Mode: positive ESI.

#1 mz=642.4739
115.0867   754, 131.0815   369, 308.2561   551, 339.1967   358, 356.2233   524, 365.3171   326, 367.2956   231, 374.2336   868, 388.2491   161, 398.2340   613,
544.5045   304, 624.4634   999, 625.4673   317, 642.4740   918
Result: Ion C34H69NNaO6S+, likely [M+Na]+ of C34H69NO6S; structure open. Likely class: Fatty Acyls. Another ion of the same compound would help confirm this. Estimated probability 0.86. RT 10.8 min.
Peak formulas, by exact mass: m/z 308.2561 C17H35NNaO2+ | m/z 356.2233 C17H35NNaO3S+ | m/z 374.2336 C17H37NNaO4S+ | m/z 388.2491 C18H39NNaO4S+ | m/z 398.2340 C19H37NNaO4S+ | m/z 624.4634 C34H67NNaO5S+ (H2O lost) | m/z 642.4740 C34H69NNaO6S+ (precursor)

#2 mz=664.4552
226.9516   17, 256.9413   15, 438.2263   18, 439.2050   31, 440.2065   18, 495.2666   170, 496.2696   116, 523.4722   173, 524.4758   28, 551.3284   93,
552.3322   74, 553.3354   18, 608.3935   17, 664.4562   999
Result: Best ion formula, uncertain: C36H67KNO7+. Another ion of the same compound would help confirm this. RT 10.8 min.

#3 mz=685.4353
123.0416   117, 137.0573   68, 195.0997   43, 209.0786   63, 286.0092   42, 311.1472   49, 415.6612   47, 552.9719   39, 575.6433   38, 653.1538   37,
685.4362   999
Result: Composition C42H63NaO4P+; not identified further. Another ion of the same compound would help confirm this. RT 10.7 min.

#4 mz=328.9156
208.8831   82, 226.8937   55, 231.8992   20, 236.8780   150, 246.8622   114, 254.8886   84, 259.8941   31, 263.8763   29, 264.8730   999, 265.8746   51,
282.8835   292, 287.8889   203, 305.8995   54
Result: Reads as inorganic or metal-containing ion. Estimated probability 0.80. RT 11.0 min.

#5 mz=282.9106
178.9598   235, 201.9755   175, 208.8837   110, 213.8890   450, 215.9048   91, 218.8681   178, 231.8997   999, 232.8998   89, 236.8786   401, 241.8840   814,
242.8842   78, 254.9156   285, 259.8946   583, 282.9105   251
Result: Reads as inorganic or metal-containing ion. Estimated probability 0.80. RT 10.9 min.

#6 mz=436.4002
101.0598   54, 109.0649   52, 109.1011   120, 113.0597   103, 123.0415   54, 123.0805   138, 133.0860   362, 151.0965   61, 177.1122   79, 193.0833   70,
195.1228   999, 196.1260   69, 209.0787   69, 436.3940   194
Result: [M+NH4]+ of C24H50O5; a weak lead is 2-[2-[2-(2-hexadecoxyethoxy)ethoxy]ethoxy]ethanol, CCCCCCCCCCCCCCCCOCCOCCOCCOCCO or something close to it. Likely class: Organooxygen compounds. Estimated probability 0.68. RT 8.3 min.
Peak formulas, by exact mass: m/z 101.0598 C5H9O2+ | m/z 109.0649 C7H9O+ | m/z 109.1011 C8H13+ | m/z 113.0597 C6H9O2+ | m/z 123.0805 C8H11O+ | m/z 151.0965 C6H15O4+ | m/z 195.1228 C8H19O5+
Possible structures for C24H50O5 [M+NH4]+ (probability): 2-[2-[2-(2-hexadecoxyethoxy)ethoxy]ethoxy]ethanol, CCCCCCCCCCCCCCCCOCCOCCOCCOCCO 0.68 | other 0.32

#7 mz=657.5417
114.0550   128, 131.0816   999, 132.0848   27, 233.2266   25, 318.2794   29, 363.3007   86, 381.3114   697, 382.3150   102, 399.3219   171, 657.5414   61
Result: Ion C37H73N2O7+, likely [M+H]+ of C37H72N2O7; structure open. Estimated probability 0.72. RT 10.9 min.
Peak formulas, by exact mass: m/z 114.0550 C5H8NO2+ | m/z 131.0816 C5H11N2O2+ | m/z 381.3114 C22H41N2O3+ | m/z 399.3219 C22H43N2O4+ | m/z 657.5414 C37H73N2O7+ (precursor)

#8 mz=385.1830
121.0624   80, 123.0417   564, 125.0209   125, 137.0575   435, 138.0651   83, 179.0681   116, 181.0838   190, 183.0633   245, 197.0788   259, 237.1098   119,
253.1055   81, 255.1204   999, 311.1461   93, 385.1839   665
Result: Best ion formula, uncertain: C17H30NaO8+. Estimated probability 0.60. RT 10.1 min.
Peak formulas, by exact mass: m/z 121.0624 C6H10NaO+ | m/z 123.0417 C5H8NaO2+ | m/z 125.0209 C4H6NaO3+ | m/z 137.0575 C6H10NaO2+ | m/z 179.0681 C8H12NaO3+ | m/z 181.0838 C8H14NaO3+ | m/z 183.0633 C7H12NaO4+ | m/z 197.0788 C8H14NaO4+ | m/z 237.1098 C11H18NaO4+ | m/z 253.1055 C11H18NaO5+ | m/z 255.1204 C11H20NaO5+ | m/z 311.1461 C14H24NaO6+ (C3H6O2 lost) | m/z 385.1839 C17H30NaO8+ (precursor)

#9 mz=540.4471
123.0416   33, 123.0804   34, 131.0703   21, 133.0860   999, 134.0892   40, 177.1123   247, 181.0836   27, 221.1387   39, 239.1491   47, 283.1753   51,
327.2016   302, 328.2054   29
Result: [M+NH4]+ of C28H58O8; a weak lead is CCCCCCCCCCCCCCOCCOCCOCCOCCOCCOCCOCCO or something close to it. Likely class: Organooxygen compounds. Estimated probability 0.51. RT 8.2 min.
Peak formulas, by exact mass: m/z 239.1491 C10H23O6+ | m/z 283.1753 C12H27O7+ | m/z 327.2016 C14H31O8+
Possible structures for C28H58O8 [M+NH4]+ (probability): CCCCCCCCCCCCCCOCCOCCOCCOCCOCCOCCOCCO 0.51 | CCCCCCCCCCCCC(C)OCCOCCOCCOCCOCCOCCOCCO (in silico) 0.03 | other 0.46

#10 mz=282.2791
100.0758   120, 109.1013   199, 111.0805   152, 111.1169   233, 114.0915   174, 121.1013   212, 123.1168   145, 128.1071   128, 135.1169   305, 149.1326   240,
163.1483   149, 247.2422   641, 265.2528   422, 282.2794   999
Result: A weak lead: FA 18:1 amide, C18H35NO, [M+H]+. Estimated probability 0.52. RT 8.2 min.
Peak formulas, by exact mass: m/z 100.0758 C5H10NO+ | m/z 109.1013 C8H13+ | m/z 111.0805 C7H11O+ | m/z 111.1169 C8H15+ | m/z 114.0915 C6H12NO+ | m/z 121.1013 C9H13+ | m/z 123.1168 C9H15+ | m/z 128.1071 C7H14NO+ | m/z 135.1169 C10H15+ | m/z 149.1326 C11H17+ | m/z 247.2422 C18H31+ (H2O + NH3 lost) | m/z 265.2528 C18H33O+ (NH3 lost) | m/z 282.2794 C18H36NO+ (precursor)

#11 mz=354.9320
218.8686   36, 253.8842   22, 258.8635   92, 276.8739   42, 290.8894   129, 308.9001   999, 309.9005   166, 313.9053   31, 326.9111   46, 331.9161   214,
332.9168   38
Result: Reads as inorganic or metal-containing ion. Estimated probability 0.80. RT 10.8 min.

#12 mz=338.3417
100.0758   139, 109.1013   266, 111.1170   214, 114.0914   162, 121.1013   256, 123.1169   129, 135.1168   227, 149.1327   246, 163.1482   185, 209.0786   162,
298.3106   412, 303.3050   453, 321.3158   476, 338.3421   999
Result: A weak lead: FA 22:1 amide, C22H43NO, [M+H]+. Estimated probability 0.54. RT 8.5 min.
Peak formulas, by exact mass: m/z 100.0758 C5H10NO+ | m/z 109.1013 C8H13+ | m/z 111.1170 C8H15+ | m/z 114.0914 C6H12NO+ | m/z 121.1013 C9H13+ | m/z 123.1169 C9H15+ | m/z 135.1168 C10H15+ | m/z 149.1327 C11H17+ | m/z 163.1482 C12H19+ | m/z 298.3106 C19H40NO+ (C3H4 lost) | m/z 303.3050 C22H39+ (H2O + NH3 lost) | m/z 321.3158 C22H41O+ (NH3 lost) | m/z 338.3421 C22H44NO+ (precursor)

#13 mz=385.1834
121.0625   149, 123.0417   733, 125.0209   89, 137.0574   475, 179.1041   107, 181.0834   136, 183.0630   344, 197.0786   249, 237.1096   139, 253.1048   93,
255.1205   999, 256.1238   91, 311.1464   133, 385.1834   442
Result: Best ion formula, uncertain: C17H30NaO8+. Estimated probability 0.60. RT 10.7 min.
Peak formulas, by exact mass: m/z 121.0625 C6H10NaO+ | m/z 123.0417 C5H8NaO2+ | m/z 125.0209 C4H6NaO3+ | m/z 137.0574 C6H10NaO2+ | m/z 179.1041 C9H16NaO2+ | m/z 181.0834 C8H14NaO3+ | m/z 183.0630 C7H12NaO4+ | m/z 197.0786 C8H14NaO4+ | m/z 237.1096 C11H18NaO4+ | m/z 253.1048 C11H18NaO5+ | m/z 255.1205 C11H20NaO5+ | m/z 311.1464 C14H24NaO6+ (C3H6O2 lost) | m/z 385.1834 C17H30NaO8+ (precursor)

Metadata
Organism or sample type: Mycobacterium sp. YR782
Acquired on: Q Exactive
Sample: medium: R2A; strain: Mycobacterium sp. YR782; method: C18 reverse phase, positive mode, Q Exactive; material: culture supernatant; extract: methanol-water (1:1)
Data set: Populus trees 153 microbial isolates
Keywords: Populus tree, Plant-microbiome
